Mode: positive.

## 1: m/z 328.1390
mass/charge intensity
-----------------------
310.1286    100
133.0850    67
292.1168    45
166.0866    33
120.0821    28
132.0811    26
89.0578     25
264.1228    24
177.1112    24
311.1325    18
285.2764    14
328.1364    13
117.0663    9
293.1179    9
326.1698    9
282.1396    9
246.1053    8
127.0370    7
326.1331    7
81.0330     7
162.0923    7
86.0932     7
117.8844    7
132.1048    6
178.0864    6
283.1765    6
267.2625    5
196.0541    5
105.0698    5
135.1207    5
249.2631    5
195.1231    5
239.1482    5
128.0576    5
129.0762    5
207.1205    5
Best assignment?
C15H22NO7+; most likely C15H21NO7 as [M+H]+. No structure assigned. Estimated probability 0.78. RT = 0.7 min.
Annotated peaks: 328.1364 = C15H22NO7+ (precursor); 292.1168 = C15H18NO5+ (loss of 2 H2O); 264.1228 = C14H18NO4+ (loss of CH2O2 + H2O); 178.0864 = C10H12NO2+ (loss of C5H10O5); 177.1112 = C8H17O4+ (loss of C7H5NO3); 166.0866 = C9H12NO2+ (loss of C6H10O5); 133.0850 = C6H13O3+ (loss of C9H9NO4); 132.0811 = C9H10N+ (loss of C6H12O7); 105.0698 = C8H9+; 81.0330 = C5H5O+

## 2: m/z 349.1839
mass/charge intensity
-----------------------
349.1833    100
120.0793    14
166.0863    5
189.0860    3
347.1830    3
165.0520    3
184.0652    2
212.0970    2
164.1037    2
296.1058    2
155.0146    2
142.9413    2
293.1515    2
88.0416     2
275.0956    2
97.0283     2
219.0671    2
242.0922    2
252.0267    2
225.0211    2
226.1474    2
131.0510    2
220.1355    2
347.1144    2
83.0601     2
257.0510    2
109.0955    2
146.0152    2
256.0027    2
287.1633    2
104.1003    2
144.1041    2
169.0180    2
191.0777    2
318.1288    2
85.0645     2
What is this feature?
Small ions: 97.0283 C5H5O2+, 85.0645 C5H9O+, 83.0601 C4H7N2+. RT = 0.7 min

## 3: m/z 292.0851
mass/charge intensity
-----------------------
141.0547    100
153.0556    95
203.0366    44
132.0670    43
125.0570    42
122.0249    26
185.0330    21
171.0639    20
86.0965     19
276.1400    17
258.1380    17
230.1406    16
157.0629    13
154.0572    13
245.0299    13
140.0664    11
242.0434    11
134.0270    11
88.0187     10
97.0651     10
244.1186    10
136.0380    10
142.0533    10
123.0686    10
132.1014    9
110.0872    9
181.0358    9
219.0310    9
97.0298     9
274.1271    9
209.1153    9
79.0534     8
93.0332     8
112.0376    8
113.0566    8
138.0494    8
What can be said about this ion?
[M+H]+ of C11H17NO6S; best candidate, uncertain: Hawkinsin, NC(CSC1CC(O)C=CC1(O)CC(=O)O)C(=O)O. RT = 0.7 min

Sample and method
Source: Homo sapiens
Instrument: maXis
Material: feces (swab extract)
Extract: 90% ethanol
Method: RP C18 LC-MS/MS positive, maXis qTOF
Dataset: AMG 500 antibiotics 09222016
MassIVE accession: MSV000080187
